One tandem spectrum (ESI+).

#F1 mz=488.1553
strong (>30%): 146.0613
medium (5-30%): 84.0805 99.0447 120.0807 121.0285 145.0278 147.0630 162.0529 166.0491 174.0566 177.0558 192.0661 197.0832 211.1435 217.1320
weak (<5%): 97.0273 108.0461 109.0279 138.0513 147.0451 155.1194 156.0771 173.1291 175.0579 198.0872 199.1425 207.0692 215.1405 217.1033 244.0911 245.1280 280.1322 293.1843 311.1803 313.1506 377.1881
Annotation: Fragments with one fitting formula: 120.0807 C8H10N+, 99.0447 C5H7O2+, 84.0805 C5H10N+. It comes off at 233 s.

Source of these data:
Organism or sample type: Mus musculus
Mass spectrometer: maXis
Preparation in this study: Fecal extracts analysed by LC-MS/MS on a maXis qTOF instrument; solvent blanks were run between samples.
Sample: treatment: antibiotics (ampicillin, vancomycin, neomycin, metronidazole) and bile acid gavage; time: 24 hours; method: maXis qTOF, LC-MS/MS; material: feces
Study: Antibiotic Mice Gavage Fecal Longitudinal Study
Tags: Bile Acids, Gavage Mice, Fecal Longitudinal
